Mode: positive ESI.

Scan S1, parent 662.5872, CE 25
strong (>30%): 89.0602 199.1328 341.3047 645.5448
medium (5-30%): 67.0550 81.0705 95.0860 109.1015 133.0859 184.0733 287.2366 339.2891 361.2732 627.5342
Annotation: Tentative composition C45H76NO2+. This spectrum alone may not be enough to confirm it.

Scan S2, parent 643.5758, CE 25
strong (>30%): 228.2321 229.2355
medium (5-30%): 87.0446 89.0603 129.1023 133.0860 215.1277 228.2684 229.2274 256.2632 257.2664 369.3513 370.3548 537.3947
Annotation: By mass alone: 89.0603 C4H9O2+, 87.0446 C4H7O2+. Commonly read as 89.0603 (polyethylene glycol unit), though other structures fit.

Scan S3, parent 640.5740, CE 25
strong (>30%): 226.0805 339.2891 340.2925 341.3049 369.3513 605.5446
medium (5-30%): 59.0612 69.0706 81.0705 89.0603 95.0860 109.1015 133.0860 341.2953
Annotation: By mass alone: 109.1015 C8H13+, 95.0860 C7H11+, 89.0603 C4H9O2+, 81.0705 C6H9+, 69.0706 C5H9+, 59.0612 C2H7N2+. Commonly read as 89.0603 (polyethylene glycol unit), though other structures fit.

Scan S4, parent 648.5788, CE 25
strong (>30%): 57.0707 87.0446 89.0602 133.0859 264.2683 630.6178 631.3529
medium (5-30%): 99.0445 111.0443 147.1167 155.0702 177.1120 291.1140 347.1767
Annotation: By mass alone: 99.0445 C5H7O2+, 89.0602 C4H9O2+, 87.0446 C4H7O2+, 57.0707 C4H9+. Commonly read as 89.0602 (polyethylene glycol unit), though other structures fit.

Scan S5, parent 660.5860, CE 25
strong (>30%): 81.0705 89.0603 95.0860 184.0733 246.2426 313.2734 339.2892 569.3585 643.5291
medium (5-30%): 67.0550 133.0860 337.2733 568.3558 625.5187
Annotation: By mass alone: 95.0860 C7H11+, 89.0603 C4H9O2+, 81.0705 C6H9+, 67.0550 C5H7+. Commonly read as 89.0603 (polyethylene glycol unit), though other structures fit.

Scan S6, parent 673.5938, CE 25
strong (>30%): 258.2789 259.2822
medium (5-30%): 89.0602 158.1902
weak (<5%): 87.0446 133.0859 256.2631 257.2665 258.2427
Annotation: Tentative composition C47H77O2+. This spectrum alone may not be enough to confirm it. Much of the strong signal is not assigned to this ion.

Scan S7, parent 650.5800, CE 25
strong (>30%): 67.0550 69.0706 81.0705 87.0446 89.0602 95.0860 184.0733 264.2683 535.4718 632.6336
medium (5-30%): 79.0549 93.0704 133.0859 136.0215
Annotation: By mass alone: 95.0860 C7H11+, 93.0704 C7H9+, 89.0602 C4H9O2+, 87.0446 C4H7O2+, 81.0705 C6H9+, 79.0549 C6H7+, 69.0706 C5H9+, 67.0550 C5H7+. Commonly read as 89.0602 (polyethylene glycol unit), though other structures fit.

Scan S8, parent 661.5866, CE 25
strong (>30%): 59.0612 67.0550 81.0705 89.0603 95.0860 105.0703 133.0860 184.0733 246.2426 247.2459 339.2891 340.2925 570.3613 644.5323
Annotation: By mass alone: 105.0703 C8H9+, 95.0860 C7H11+, 89.0603 C4H9O2+, 81.0705 C6H9+, 67.0550 C5H7+, 59.0612 C2H7N2+. Commonly read as 89.0603 (polyethylene glycol unit), though other structures fit.

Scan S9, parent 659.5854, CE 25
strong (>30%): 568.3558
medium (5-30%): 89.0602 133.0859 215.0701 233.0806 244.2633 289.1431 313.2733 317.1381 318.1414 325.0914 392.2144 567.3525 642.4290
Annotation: By mass alone: 89.0602 C4H9O2+. Commonly read as 89.0602 (polyethylene glycol unit), though other structures fit.

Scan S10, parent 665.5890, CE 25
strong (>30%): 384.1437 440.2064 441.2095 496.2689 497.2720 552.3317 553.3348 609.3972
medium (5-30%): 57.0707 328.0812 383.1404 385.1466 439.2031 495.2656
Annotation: By mass alone: 57.0707 C4H9+.

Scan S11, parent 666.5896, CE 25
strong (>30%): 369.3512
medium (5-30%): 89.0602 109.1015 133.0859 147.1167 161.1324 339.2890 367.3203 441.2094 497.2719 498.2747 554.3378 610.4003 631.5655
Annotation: By mass alone: 109.1015 C8H13+, 89.0602 C4H9O2+. Commonly read as 89.0602 (polyethylene glycol unit), though other structures fit.

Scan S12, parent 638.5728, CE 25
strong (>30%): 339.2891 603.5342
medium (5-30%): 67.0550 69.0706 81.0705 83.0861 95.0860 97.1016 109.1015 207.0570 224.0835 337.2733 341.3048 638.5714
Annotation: Ion formula C39H76NO5+; adduct and structure open. A better scan would help confirm this.

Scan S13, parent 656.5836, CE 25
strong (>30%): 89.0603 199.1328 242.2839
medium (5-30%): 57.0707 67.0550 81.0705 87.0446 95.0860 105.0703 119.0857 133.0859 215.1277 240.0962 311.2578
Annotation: Tentative composition C39H78NO6+. A better scan would help confirm this.
Peaks: m/z 119.0857 C9H11+; m/z 105.0703 C8H9+; m/z 95.0860 C7H11+; m/z 87.0446 C4H7O2+; m/z 81.0705 C6H9+; m/z 67.0550 C5H7+; m/z 57.0707 C4H9+

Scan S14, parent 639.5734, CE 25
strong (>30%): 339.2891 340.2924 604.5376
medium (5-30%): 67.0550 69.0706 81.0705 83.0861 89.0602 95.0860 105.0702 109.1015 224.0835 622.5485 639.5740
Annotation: By mass alone: 109.1015 C8H13+, 105.0702 C8H9+, 95.0860 C7H11+, 89.0602 C4H9O2+, 83.0861 C6H11+, 81.0705 C6H9+, 69.0706 C5H9+, 67.0550 C5H7+. Commonly read as 89.0602 (polyethylene glycol unit), though other structures fit.

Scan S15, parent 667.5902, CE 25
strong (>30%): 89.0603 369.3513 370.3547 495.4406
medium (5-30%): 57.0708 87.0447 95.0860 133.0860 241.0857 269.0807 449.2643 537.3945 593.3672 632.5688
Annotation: By mass alone: 95.0860 C7H11+, 89.0603 C4H9O2+, 87.0447 C4H7O2+. Commonly read as 89.0603 (polyethylene glycol unit), though other structures fit.

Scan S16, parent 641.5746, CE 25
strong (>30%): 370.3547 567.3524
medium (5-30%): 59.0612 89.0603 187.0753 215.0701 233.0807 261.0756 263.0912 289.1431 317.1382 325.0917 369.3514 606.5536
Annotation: By mass alone: 89.0603 C4H9O2+, 59.0612 C2H7N2+. Commonly read as 89.0603 (polyethylene glycol unit), though other structures fit.

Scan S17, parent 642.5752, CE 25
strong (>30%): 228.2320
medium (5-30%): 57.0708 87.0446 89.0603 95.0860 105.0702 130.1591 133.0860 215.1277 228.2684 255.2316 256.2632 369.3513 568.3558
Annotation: By mass alone: 105.0702 C8H9+, 95.0860 C7H11+, 89.0603 C4H9O2+, 87.0446 C4H7O2+, 57.0708 C4H9+. Commonly read as 89.0603 (polyethylene glycol unit), though other structures fit.

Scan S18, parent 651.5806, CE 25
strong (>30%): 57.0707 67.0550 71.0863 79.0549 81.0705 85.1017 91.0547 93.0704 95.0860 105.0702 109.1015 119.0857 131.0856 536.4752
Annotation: By mass alone: 109.1015 C8H13+, 105.0702 C8H9+, 95.0860 C7H11+, 93.0704 C7H9+, 91.0547 C7H7+, 85.1017 C6H13+, 81.0705 C6H9+, 79.0549 C6H7+, 71.0863 C5H11+, 67.0550 C5H7+, 57.0707 C4H9+. Commonly read as 91.0547 (benzyl or tropylium), though other structures fit.

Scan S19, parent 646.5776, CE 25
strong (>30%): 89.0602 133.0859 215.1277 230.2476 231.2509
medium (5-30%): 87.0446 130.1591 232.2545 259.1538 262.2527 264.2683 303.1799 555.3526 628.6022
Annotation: By mass alone: 89.0602 C4H9O2+, 87.0446 C4H7O2+. Commonly read as 89.0602 (polyethylene glycol unit), though other structures fit.

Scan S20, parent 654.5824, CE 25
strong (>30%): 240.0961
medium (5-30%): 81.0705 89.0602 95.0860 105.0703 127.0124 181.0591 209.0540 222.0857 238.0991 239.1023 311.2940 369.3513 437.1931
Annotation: By mass alone: 105.0703 C8H9+, 95.0860 C7H11+, 89.0602 C4H9O2+, 81.0705 C6H9+.

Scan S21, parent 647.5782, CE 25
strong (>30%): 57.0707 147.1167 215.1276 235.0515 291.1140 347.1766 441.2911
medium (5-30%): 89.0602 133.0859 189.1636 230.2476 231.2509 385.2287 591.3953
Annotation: By mass alone: 89.0602 C4H9O2+, 57.0707 C4H9+. Commonly read as 89.0602 (polyethylene glycol unit), though other structures fit.

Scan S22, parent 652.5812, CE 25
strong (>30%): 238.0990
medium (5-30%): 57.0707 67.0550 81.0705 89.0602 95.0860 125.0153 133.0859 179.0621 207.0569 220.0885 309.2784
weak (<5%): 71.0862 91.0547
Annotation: By mass alone: 95.0860 C7H11+, 89.0602 C4H9O2+, 81.0705 C6H9+, 67.0550 C5H7+, 57.0707 C4H9+. Commonly read as 89.0602 (polyethylene glycol unit), though other structures fit.

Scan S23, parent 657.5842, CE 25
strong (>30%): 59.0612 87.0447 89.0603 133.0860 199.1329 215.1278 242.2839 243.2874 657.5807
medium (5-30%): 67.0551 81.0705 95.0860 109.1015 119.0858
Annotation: By mass alone: 109.1015 C8H13+, 95.0860 C7H11+, 89.0603 C4H9O2+, 87.0447 C4H7O2+, 81.0705 C6H9+, 67.0551 C5H7+, 59.0612 C2H7N2+. Commonly read as 89.0603 (polyethylene glycol unit), though other structures fit.

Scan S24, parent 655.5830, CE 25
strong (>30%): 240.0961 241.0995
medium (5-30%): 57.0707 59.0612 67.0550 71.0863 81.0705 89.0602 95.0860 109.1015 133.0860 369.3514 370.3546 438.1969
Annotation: By mass alone: 109.1015 C8H13+, 95.0860 C7H11+, 89.0602 C4H9O2+, 81.0705 C6H9+, 71.0863 C5H11+, 67.0550 C5H7+, 59.0612 C2H7N2+, 57.0707 C4H9+. Commonly read as 89.0602 (polyethylene glycol unit), though other structures fit.

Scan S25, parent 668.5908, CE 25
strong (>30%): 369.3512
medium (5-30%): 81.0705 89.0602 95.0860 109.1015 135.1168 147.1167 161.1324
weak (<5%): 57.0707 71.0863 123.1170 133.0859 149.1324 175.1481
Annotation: By mass alone: 109.1015 C8H13+, 95.0860 C7H11+, 89.0602 C4H9O2+, 81.0705 C6H9+.

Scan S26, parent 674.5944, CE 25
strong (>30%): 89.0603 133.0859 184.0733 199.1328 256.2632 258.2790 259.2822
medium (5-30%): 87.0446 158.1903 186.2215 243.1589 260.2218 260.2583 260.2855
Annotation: By mass alone: 89.0603 C4H9O2+, 87.0446 C4H7O2+. Commonly read as 89.0603 (polyethylene glycol unit), though other structures fit.

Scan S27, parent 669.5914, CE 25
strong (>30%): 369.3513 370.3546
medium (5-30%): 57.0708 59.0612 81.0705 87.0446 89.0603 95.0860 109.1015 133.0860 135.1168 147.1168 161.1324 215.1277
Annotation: By mass alone: 109.1015 C8H13+, 95.0860 C7H11+, 89.0603 C4H9O2+, 87.0446 C4H7O2+, 81.0705 C6H9+, 59.0612 C2H7N2+. Commonly read as 89.0603 (polyethylene glycol unit), though other structures fit.

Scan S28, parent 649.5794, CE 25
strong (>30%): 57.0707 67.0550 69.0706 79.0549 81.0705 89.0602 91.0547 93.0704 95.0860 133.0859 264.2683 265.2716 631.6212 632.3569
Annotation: By mass alone: 95.0860 C7H11+, 93.0704 C7H9+, 91.0547 C7H7+, 89.0602 C4H9O2+, 81.0705 C6H9+, 79.0549 C6H7+, 69.0706 C5H9+, 67.0550 C5H7+, 57.0707 C4H9+. Commonly read as 91.0547 (benzyl or tropylium), 89.0602 (polyethylene glycol unit), though other structures fit.

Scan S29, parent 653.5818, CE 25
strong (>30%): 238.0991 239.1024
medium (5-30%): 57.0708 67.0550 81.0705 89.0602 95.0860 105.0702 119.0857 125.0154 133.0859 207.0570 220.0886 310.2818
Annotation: By mass alone: 105.0702 C8H9+, 95.0860 C7H11+, 89.0602 C4H9O2+, 81.0705 C6H9+, 67.0550 C5H7+. Commonly read as 89.0602 (polyethylene glycol unit), though other structures fit.

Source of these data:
Organism: Mus musculus
Instrument: Thermo Q Exactive Plus Orbitrap
Run details: treatment: 50 nm polystyrene nanoplastic; material: liver; dose: 100 mg/kg body weight weekly; time: 12 weeks; chromatography: None (Direct infusion); sample source: Liver
Data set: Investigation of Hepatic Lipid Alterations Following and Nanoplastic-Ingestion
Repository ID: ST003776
